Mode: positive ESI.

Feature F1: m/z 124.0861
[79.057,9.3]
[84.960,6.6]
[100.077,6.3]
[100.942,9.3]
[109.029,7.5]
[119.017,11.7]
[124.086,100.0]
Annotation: Best ion formula, uncertain: C6H10N3+. This scan alone may not settle the call. RT 39 s.

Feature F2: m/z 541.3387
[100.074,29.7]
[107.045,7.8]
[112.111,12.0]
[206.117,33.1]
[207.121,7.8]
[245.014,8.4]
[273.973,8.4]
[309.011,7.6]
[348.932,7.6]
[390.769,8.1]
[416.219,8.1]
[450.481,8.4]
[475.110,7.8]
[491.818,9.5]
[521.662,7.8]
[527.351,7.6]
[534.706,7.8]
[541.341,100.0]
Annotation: Best ion formula, uncertain: C30H45N4O5+. This scan alone may not settle the call. RT 162 s.

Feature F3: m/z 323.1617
[109.099,6.7]
[122.987,7.1]
[124.075,100.0] (C7H10NO+ (C9H13NO4 lost))
[125.076,9.2]
[136.068,8.0]
[137.065,10.3]
[164.073,10.3]
[169.098,6.1] (C8H13N2O2+ (C8H10O3 lost))
[182.080,13.8] (C9H12NO3+ (C7H11NO2 lost))
[191.091,5.7] (C8H15O5+ (C8H8N2 lost))
[200.092,8.8] (C9H14NO4+ (C7H9NO lost))
[266.943,5.9]
[288.122,9.8] (C16H18NO4+ (H2O + NH3 lost))
[305.080,6.1]
[305.114,8.0]
[306.147,6.3]
[307.222,6.7]
[323.161,15.9] (C16H23N2O5+ precursor)
Annotation: Best ion formula, uncertain: C16H23N2O5+. This scan alone may not settle the call. RT 141 s.

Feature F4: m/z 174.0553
[86.100,6.5]
[107.048,6.5]
[116.000,4.5]
[127.074,11.3]
[128.048,4.3]
[129.055,5.0]
[132.099,9.5]
[146.061,100.0] (C9H8NO+ (CO lost))
[147.050,5.8]
[148.019,4.3]
[150.014,31.2]
[155.070,6.0]
[156.114,6.0]
[163.037,8.3]
[168.021,6.3]
Annotation: Likely formula C10H7NO2 ([M+H]+, ion C10H8NO2+). This scan alone may not settle the call. RT 129 s.
Chance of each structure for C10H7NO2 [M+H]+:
0.46 2-quinolinecarboxylic acid, O=C(O)c1ccc2ccccc2n1
0.54 not listed

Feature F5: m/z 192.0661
[128.049,9.3] (C9H6N+ (CH2O2 + H2O lost))
[146.060,100.0] (C9H8NO+ (CH2O2 lost))
[147.062,7.3]
[174.056,36.0] (C10H8NO2+ (H2O lost))
[192.066,17.9] (C10H10NO3+ precursor)
Annotation: [M+H]+ of C10H9NO3, probably (2-oxo-2,3-dihydro-1H-indol-3-yl)acetic acid, O=C(O)CC1C(O)=Nc2ccccc21. Class: Indoles and derivatives. RT 128 s.
Chance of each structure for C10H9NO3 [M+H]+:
0.78 (2-oxo-2,3-dihydro-1H-indol-3-yl)acetic acid, O=C(O)CC1C(O)=Nc2ccccc21
0.03 4-hydroxy-1,2-dihydroquinoline-2-carboxylic acid, O=C(O)C1C=C(O)c2ccccc2N1
0.19 not listed

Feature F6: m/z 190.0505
[80.941,11.4]
[98.954,9.7]
[100.997,6.0]
[116.052,5.3]
[135.971,10.0]
[137.096,7.4]
[148.035,6.0]
[149.106,9.0]
[162.056,100.0] (C9H8NO2+ (CO lost))
[163.059,9.7]
[165.947,12.4]
[167.010,5.7]
[167.957,7.7]
[167.977,10.0]
[177.013,6.7]
Annotation: Likely formula C10H7NO3 ([M+H]+, ion C10H8NO3+). This scan alone may not settle the call. RT 90 s.
Chance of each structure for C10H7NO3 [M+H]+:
0.25 Kynurenic acid, O=C(O)c1cc(=O)c2ccccc2[nH]1
0.07 8-hydroxy-2-quinolinecarboxylic acid, O=C(O)c1ccc2cccc(O)c2n1
0.68 not listed

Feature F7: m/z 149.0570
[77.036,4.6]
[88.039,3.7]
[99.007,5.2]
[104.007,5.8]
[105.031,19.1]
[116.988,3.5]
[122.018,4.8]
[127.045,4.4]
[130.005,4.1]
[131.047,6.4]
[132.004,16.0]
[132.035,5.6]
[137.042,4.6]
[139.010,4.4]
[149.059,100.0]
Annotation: Losses from the precursor: H2O to 131.047. Low-mass fragments fit 88.039 C3H6NO2+. RT 84 s.

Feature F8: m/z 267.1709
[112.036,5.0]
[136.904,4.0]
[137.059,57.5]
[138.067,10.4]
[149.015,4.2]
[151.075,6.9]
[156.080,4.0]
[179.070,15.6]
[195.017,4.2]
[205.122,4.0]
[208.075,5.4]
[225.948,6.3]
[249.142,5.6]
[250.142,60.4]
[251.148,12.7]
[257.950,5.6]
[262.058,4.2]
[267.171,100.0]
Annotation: Ion formula C14H23N2O3+; adduct and structure open. This scan alone may not settle the call. RT 59 s.

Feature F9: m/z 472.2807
[112.108,1.7]
[137.059,4.6] (C6H7N3O+•)
[205.136,3.6]
[206.118,15.4] (C12H16NO2+)
[207.122,3.9]
[235.145,3.5] (C13H19N2O2+)
[236.091,1.8] (C12H14NO4+)
[236.129,14.4] (C13H18NO3+)
[237.127,2.1] (C17H17O+)
[276.205,3.4]
[277.193,1.8] (C16H25N2O2+ (C10H13NO3 lost))
[294.220,2.6]
[306.220,2.4]
[307.205,1.6]
[324.230,3.3]
[455.254,3.2] (C26H35N2O5+ (NH3 lost))
[456.248,2.1] (C25H34N3O5+ (CH4 lost))
[472.280,100.0] (C26H38N3O5+ precursor)
Annotation: Best ion formula, uncertain: C26H38N3O5+. RT 158 s.
Chance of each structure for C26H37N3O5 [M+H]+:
0.07 COc1cc(CCC(=O)NCCCN(CCCCN)C(=O)CCc2ccc(O)cc2)ccc1O (in silico)
0.03 COc1cc(CCC(=O)NCCCCNCCCNC(=O)CCc2ccc(O)cc2)ccc1O (in silico)
0.90 not listed

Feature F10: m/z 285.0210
[92.050,11.4] (C6H6N+ (piece *c1ccc(N)cc1))
[108.045,11.2] (C6H6NO+ (C4H4ClN3OS lost))
[156.012,100.0] (C6H6NO2S+ (piece *S(=O)(=O)c1ccc(N)cc1))
[157.011,7.9]
[285.023,42.8] (C10H10ClN4O2S+ precursor)
Annotation: [M+H]+ of C10H9ClN4O2S, probably Sulfachloropyridazine, Nc1ccc(S(=O)(=O)Nc2ccc(Cl)nn2)cc1. Class: Benzene and substituted derivatives. RT 151 s.
Chance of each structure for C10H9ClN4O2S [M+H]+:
0.87 Sulfachloropyridazine, Nc1ccc(S(=O)(=O)Nc2ccc(Cl)nn2)cc1
0.04 Sulfaclozine, Nc1ccc(S(=O)(=O)Nc2cncc(Cl)n2)cc1
0.09 not listed

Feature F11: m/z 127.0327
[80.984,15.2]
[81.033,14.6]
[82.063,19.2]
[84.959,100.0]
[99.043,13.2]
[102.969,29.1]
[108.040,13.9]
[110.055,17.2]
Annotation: Reads as inorganic or metal-containing ion. This scan alone may not settle the call. RT 79 s.

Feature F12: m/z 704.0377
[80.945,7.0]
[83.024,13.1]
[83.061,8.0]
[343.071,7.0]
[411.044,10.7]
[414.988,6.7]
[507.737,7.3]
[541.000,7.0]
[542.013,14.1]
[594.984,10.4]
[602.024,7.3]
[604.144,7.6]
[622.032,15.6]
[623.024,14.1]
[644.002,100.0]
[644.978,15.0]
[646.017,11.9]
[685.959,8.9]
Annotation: Low-mass fragments fit 83.061 C4H7N2+, 83.024 C3H3N2O+. RT 88 s.

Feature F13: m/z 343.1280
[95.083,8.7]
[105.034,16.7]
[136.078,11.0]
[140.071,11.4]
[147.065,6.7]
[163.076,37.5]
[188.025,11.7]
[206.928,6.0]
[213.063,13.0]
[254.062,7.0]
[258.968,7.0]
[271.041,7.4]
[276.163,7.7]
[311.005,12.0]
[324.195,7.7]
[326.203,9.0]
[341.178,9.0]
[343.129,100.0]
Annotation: Best ion formula, uncertain: C18H19N2O5+. This scan alone may not settle the call. RT 136 s.

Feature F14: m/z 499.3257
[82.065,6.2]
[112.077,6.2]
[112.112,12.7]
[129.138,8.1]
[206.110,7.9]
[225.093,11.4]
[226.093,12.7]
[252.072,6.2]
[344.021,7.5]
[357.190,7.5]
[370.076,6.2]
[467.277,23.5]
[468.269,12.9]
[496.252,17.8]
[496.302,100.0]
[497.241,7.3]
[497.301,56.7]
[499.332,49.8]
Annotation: Low-mass fragments fit 129.138 C7H17N2+, 112.112 C7H14N+, 112.077 C6H10NO+, 82.065 C5H8N+. RT 144 s.

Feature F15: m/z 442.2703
[205.132,6.4]
[206.118,41.9] (C12H16NO2+)
[207.122,4.4]
[220.133,3.2] (C13H18NO2+)
[276.209,5.5]
[277.197,6.0] (C21H25+ (C4H11N3O4 lost))
[294.218,4.0] (C16H28N3O2+ (C9H8O2 lost))
[295.222,2.2]
[425.239,4.5]
[442.271,100.0] (C25H36N3O4+ precursor)
Annotation: Likely formula C25H35N3O4 ([M+H]+, ion C25H36N3O4+). Class: Phenols. RT 153 s.
Chance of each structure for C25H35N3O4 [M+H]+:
0.11 NCCCCN(CCCNC(=O)CCc1ccc(O)cc1)C(=O)CCc1ccc(O)cc1 (in silico)
0.05 O=C(CCc1ccc(O)cc1)NCCCCNCCCNC(=O)CCc1ccc(O)cc1 (in silico)
0.84 not listed

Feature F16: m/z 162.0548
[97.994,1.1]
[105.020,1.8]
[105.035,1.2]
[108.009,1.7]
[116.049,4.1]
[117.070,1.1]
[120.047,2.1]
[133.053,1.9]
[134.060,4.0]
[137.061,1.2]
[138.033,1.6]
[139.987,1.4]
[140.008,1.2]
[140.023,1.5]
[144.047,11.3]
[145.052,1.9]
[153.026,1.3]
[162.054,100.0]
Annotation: Ion formula C9H8NO2+; adduct and structure open. May be an in-source fragment. RT 92 s.

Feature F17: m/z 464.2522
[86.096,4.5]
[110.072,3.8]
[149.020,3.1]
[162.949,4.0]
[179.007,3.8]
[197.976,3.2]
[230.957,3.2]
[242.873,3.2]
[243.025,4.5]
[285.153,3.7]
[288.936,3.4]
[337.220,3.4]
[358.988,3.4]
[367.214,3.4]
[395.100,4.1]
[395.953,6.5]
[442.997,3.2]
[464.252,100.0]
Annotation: Ion formula C25H35N3NaO4+; adduct and structure open. Another ion of the same compound would help confirm this. RT 153 s.

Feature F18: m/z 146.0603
[104.007,1.8]
[105.081,2.2]
[111.019,1.6]
[118.065,5.2] (C8H8N+ (CO lost))
[122.019,1.4]
[122.962,1.8]
[128.049,22.5] (C9H6N+ (H2O lost))
[129.050,2.0]
[132.025,1.5]
[144.025,2.4]
[146.060,100.0] (C9H8NO+ precursor)
Annotation: Ion formula C9H8NO+; adduct and structure open. This scan alone may not settle the call. RT 128 s.

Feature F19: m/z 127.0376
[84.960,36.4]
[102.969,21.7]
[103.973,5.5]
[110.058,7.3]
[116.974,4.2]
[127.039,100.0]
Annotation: Reads as inorganic or metal-containing ion. This scan alone may not settle the call. RT 79 s.

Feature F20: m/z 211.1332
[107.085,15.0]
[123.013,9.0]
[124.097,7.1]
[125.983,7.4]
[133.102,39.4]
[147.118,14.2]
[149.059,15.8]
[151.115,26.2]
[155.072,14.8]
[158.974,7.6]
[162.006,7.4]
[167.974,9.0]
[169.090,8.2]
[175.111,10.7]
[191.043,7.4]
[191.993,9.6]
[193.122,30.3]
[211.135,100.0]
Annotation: Likely formula C12H18O3 ([M+H]+, ion C12H19O3+). RT 137 s.

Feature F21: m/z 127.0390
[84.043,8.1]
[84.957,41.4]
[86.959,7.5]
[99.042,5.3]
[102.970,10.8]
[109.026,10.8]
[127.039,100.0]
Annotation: Best ion formula, uncertain: C6H7O3+. This scan alone may not settle the call. RT 82 s.

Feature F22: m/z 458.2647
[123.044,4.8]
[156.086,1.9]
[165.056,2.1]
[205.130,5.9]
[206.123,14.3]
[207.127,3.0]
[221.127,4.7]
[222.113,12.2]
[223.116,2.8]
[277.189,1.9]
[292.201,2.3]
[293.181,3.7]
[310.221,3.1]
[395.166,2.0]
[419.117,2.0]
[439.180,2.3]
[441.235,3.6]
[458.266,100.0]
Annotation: Best ion formula, uncertain: C25H36N3O5+. RT 144 s.

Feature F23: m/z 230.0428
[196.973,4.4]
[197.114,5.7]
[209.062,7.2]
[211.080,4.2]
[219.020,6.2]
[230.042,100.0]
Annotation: Best ion formula, uncertain: C10H9NNaO4+. Another ion of the same compound would help confirm this. RT 91 s.

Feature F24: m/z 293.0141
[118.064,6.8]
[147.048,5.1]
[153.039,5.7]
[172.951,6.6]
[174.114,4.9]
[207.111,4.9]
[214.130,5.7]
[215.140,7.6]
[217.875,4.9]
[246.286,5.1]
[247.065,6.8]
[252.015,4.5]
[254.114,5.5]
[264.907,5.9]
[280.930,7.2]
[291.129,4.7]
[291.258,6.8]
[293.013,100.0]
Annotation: Best ion formula, uncertain: C9H10N4NaO2S2+. This scan alone may not settle the call. RT 133 s.

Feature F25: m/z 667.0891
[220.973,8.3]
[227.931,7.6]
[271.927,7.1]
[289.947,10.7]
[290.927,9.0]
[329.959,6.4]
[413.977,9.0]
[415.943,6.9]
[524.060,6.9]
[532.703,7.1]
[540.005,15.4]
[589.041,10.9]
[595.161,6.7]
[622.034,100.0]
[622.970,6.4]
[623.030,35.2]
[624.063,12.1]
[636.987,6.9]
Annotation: Losses from the precursor: C2H7N to 622.034, C6H6 to 589.041. RT 46 s.

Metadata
Source: Homo sapiens
Acquired on: impact
Clinical group: healthy
Method: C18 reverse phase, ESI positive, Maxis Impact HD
Time: day 24
Extract: ethanol-water (9:1)
Material: feces
Data set: Malawi Legume Study
